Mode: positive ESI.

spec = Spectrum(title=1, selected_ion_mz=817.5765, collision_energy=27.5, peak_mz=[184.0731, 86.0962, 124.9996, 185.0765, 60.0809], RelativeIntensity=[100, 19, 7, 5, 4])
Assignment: Ion formula probably C44H83NO10P+. Class: Glycerophospholipids. The selected precursor is its M+1 isotope peak.

spec = Spectrum(title=2, selected_ion_mz=816.5733, collision_energy=27.5, peak_mz=[184.0730, 339.2887, 363.2885, 86.0962, 124.9995, 68.9753, 185.0766], RelativeIntensity=[100, 24, 17, 17, 7, 5, 5], ion=["", "C21H39O3+", "C23H39O3+", "C5H12N+", "C2H6O4P+", "", ""])
Assignment: Ion formula probably C44H83NO10P+. Class: Glycerophospholipids.

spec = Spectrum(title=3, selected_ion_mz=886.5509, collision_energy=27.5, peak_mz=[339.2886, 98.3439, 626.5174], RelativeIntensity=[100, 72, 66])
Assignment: Probably PI 38:5, C47H81O13P, as [M+H]+. The selected precursor is its M+1 isotope peak.

spec = Spectrum(title=4, selected_ion_mz=907.5288, collision_energy=27.5, peak_mz=[283.0181, 68.9411, 203.0528, 98.3444], RelativeIntensity=[100, 13, 12, 12], ion=["C6H13NaO9P+", "", "C6H12NaO6+", ""])
Assignment: Probably PI 38:5, C47H81O13P, as [M+Na]+.

spec = Spectrum(title=5, selected_ion_mz=800.5417, collision_energy=27.5, peak_mz=[184.0729, 86.0961], RelativeIntensity=[100, 14], ion=["", "C5H12N+"])
Assignment: Ion C43H79NO10P+, likely [M+H]+ of C43H78NO10P; structure open. Class: Glycerophospholipids.

spec = Spectrum(title=6, selected_ion_mz=676.4899, collision_energy=27.5, peak_mz=[184.0730, 86.0961, 98.3445], RelativeIntensity=[100, 12, 6], ion=["", "C5H12N+", ""])
Assignment: Lipid PC 28:1 (C36H70NO8P, [M+H]+); chains and positions are not fixed.

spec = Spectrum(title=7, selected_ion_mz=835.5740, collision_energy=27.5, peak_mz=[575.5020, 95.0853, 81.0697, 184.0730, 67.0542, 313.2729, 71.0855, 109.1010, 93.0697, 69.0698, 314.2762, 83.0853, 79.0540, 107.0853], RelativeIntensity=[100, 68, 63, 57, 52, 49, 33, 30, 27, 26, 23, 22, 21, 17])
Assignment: Fragments with one fitting formula: 109.1010 C8H13+, 107.0853 C8H11+, 95.0853 C7H11+, 93.0697 C7H9+, 83.0853 C6H11+, 81.0697 C6H9+, 79.0540 C6H7+, 71.0855 C5H11+, 69.0698 C5H9+, 67.0542 C5H7+. No formula scored well. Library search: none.

spec = Spectrum(title=8, selected_ion_mz=806.4937, collision_energy=27.5, peak_mz=[207.9978, 120.9659, 184.0729, 110.0210, 68.9910], RelativeIntensity=[100, 57, 16, 16, 6], ion=["C3H8NNaO6P+", "", "", "C3H5NNaO2+", ""])
Assignment: Probably PS 36:4, C42H74NO10P, as [M+Na]+. Another ion of the same compound would help confirm this.

spec = Spectrum(title=9, selected_ion_mz=928.5900, collision_energy=27.5, peak_mz=[286.9904, 651.5311, 98.3448], RelativeIntensity=[100, 73, 66], ion=["C9H5NO10+•", "C36H76O7P+", ""])
Assignment: Ion formula probably C49H87NO13P+. This scan alone may not settle the call.

spec = Spectrum(title=10, selected_ion_mz=832.5090, collision_energy=27.5, peak_mz=[207.9976, 120.9660, 184.0730, 98.3456], RelativeIntensity=[100, 47, 45, 35], ion=["C3H8NNaO6P+", "", "", ""])
Assignment: Ion formula probably C44H76NNaO10P+.

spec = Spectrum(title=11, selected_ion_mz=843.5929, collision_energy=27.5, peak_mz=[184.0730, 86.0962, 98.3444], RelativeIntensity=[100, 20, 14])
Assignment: Probably PC 38:4;O2, C46H84NO10P, as [M+H]+. The selected precursor is its M+1 isotope peak.

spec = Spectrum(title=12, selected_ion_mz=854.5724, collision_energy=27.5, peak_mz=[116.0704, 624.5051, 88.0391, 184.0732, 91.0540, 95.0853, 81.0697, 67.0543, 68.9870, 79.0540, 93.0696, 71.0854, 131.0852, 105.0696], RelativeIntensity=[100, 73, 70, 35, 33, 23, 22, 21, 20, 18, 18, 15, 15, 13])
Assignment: Fragments with one fitting formula: 131.0852 C10H11+, 116.0704 C5H10NO2+, 105.0696 C8H9+, 95.0853 C7H11+, 93.0696 C7H9+, 91.0540 C7H7+, 88.0391 C3H6NO2+, 81.0697 C6H9+, 79.0540 C6H7+, 71.0854 C5H11+, 67.0543 C5H7+. No formula scored well. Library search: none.

spec = Spectrum(title=13, selected_ion_mz=907.5291, collision_energy=27.5, peak_mz=[283.0180, 98.3447], RelativeIntensity=[100, 52], ion=["C6H13NaO9P+", ""])
Assignment: Probably PI 38:5, C47H81O13P, as [M+Na]+. Another ion of the same compound would help confirm this.

spec = Spectrum(title=14, selected_ion_mz=717.5534, collision_energy=27.5, peak_mz=[184.0730, 86.0962, 124.9997, 98.3442], RelativeIntensity=[100, 13, 5, 5], ion=["", "C5H12N+", "C2H6O4P+", ""])
Assignment: Ion formula probably C39H78N2O7P+.

spec = Spectrum(title=15, selected_ion_mz=822.5268, collision_energy=27.5, peak_mz=[184.0730, 86.0962, 124.9996, 60.0809], RelativeIntensity=[100, 18, 8, 4], ion=["", "C5H12N+", "C2H6O4P+", "C3H10N+"])
Assignment: Ion formula probably C45H77NO10P+.

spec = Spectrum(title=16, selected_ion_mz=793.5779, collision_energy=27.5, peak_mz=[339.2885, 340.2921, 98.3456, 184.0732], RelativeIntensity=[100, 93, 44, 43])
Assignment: The ion is C42H83NO10P+. Class: Glycerophospholipids. The selected precursor is its M+1 isotope peak.

spec = Spectrum(title=17, selected_ion_mz=895.5290, collision_energy=27.5, peak_mz=[283.0184, 98.3466, 69.3104], RelativeIntensity=[100, 21, 20], ion=["C6H13NaO9P+", "", ""])
Assignment: Probably PI 37:4, C46H81O13P, as [M+Na]+. Another ion of the same compound would help confirm this.

spec = Spectrum(title=18, selected_ion_mz=832.5092, collision_energy=27.5, peak_mz=[184.0732, 207.9978, 120.9657, 69.0662], RelativeIntensity=[100, 68, 35, 30], ion=["", "C3H8NNaO6P+", "", ""])
Assignment: Ion formula probably C44H76NNaO10P+.

spec = Spectrum(title=19, selected_ion_mz=818.5898, collision_energy=27.5, peak_mz=[339.2878, 184.0733, 365.3020], RelativeIntensity=[100, 96, 83], ion=["C21H39O3+", "", ""])
Assignment: The ion is C44H85NO10P+. Class: Glycerophospholipids.

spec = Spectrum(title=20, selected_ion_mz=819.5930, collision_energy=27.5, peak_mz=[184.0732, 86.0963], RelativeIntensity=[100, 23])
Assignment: The ion is C44H85NO10P+. Class: Glycerophospholipids. The selected precursor is its M+1 isotope peak.

spec = Spectrum(title=21, selected_ion_mz=911.5621, collision_energy=27.5, peak_mz=[651.5356, 91.0540, 341.3037, 95.0853, 81.0697, 67.0541, 79.0540, 71.0854, 131.0852], RelativeIntensity=[100, 71, 61, 60, 51, 47, 44, 41, 40], ion=["", "C7H7+", "C21H41O3+", "C7H11+", "C6H9+", "C5H7+", "C6H7+", "C5H11+", "C10H11+"])
Assignment: Ion formula probably C49H84O13P+. This scan alone may not settle the call.

spec = Spectrum(title=22, selected_ion_mz=636.4955, collision_energy=27.5, peak_mz=[184.0730, 86.0962], RelativeIntensity=[100, 10], ion=["", "C5H12N+"])
Assignment: Ion C34H71NO7P+, likely [M+H]+ of C34H70NO7P; structure open. Class: Glycerophospholipids.

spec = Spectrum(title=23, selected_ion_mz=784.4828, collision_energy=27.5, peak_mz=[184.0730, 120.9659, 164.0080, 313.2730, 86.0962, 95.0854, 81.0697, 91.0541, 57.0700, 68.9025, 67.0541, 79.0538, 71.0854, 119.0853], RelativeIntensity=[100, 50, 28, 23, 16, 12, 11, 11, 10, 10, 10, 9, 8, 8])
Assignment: Fragments with one fitting formula: 119.0853 C9H11+, 95.0854 C7H11+, 91.0541 C7H7+, 86.0962 C5H12N+, 81.0697 C6H9+, 79.0538 C6H7+, 71.0854 C5H11+, 67.0541 C5H7+, 57.0700 C4H9+. No formula scored well. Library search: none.

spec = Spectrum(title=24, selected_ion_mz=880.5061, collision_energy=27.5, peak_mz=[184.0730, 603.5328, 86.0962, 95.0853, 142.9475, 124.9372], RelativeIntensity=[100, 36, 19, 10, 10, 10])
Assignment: Fragments with one fitting formula: 95.0853 C7H11+, 86.0962 C5H12N+. No formula scored well. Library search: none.

spec = Spectrum(title=25, selected_ion_mz=800.5182, collision_energy=27.5, peak_mz=[184.0730, 86.0962, 146.9814, 617.4550, 71.0728, 91.0540, 124.9996, 81.0697, 57.0700, 95.0852, 185.0757, 93.0697, 79.0540], RelativeIntensity=[100, 69, 68, 13, 12, 6, 6, 6, 5, 4, 4, 4, 4], ion=["", "C5H12N+", "C2H5NaO4P+", "C41H61O4+", "", "C7H7+", "", "C6H9+", "C4H9+", "C7H11+", "", "C7H9+", "C6H7+"])
Assignment: Ion formula probably C44H76NNaO8P+. Class: Glycerophospholipids.

spec = Spectrum(title=26, selected_ion_mz=876.5493, collision_energy=27.5, peak_mz=[146.9815, 86.0963, 91.0540, 68.8985, 71.0730, 693.4823, 79.0540, 93.0696], RelativeIntensity=[100, 82, 15, 14, 12, 12, 10, 8], ion=["C2H5NaO4P+", "C5H12N+", "C7H7+", "", "", "", "C6H7+", "C7H9+"])
Assignment: Probably PC 42:10, C50H80NO8P, as [M+Na]+.

spec = Spectrum(title=27, selected_ion_mz=858.5231, collision_energy=27.5, peak_mz=[207.9978, 120.9659, 184.0730, 110.0210, 91.0540, 185.0765], RelativeIntensity=[100, 49, 18, 18, 5, 5], ion=["C3H8NNaO6P+", "", "", "C3H5NNaO2+", "C7H7+", ""])
Assignment: Ion C46H78NNaO10P+, likely [M+Na]+ of C46H78NO10P; structure open. Class: Glycerophospholipids.

spec = Spectrum(title=28, selected_ion_mz=578.4767, collision_energy=27.5, peak_mz=[95.0853, 81.0697, 57.0700, 69.0698, 83.0853, 67.0542, 109.1009, 71.0854, 97.1009, 85.1009, 55.0544, 96.0886, 123.1164, 121.1009], RelativeIntensity=[100, 86, 63, 58, 57, 56, 52, 50, 36, 36, 27, 25, 19, 19], ion=["C7H11+", "C6H9+", "C4H9+", "C5H9+", "C6H11+", "C5H7+", "C8H13+", "C5H11+", "C7H13+", "C6H13+", "C4H7+", "", "C9H15+", "C9H13+"])
Assignment: Ion C35H64NO5+, likely [M+NH4]+ of C35H60O5; structure open. Class: Glycerolipids.

spec = Spectrum(title=29, selected_ion_mz=651.5334, collision_energy=27.5, peak_mz=[91.0540, 95.0853, 81.0697, 57.0701, 67.0542, 71.0854, 79.0541, 93.0697, 131.0853, 105.0697, 117.0696, 85.1010, 109.1010, 119.0853], RelativeIntensity=[100, 97, 91, 80, 80, 69, 65, 61, 55, 54, 45, 43, 43, 38], ion=["C7H7+", "C7H11+", "C6H9+", "C4H9+", "C5H7+", "C5H11+", "C6H7+", "C7H9+", "C10H11+", "C8H9+", "C9H9+", "C6H13+", "C8H13+", "C9H11+"])
Assignment: Ion formula probably C43H71O4+.
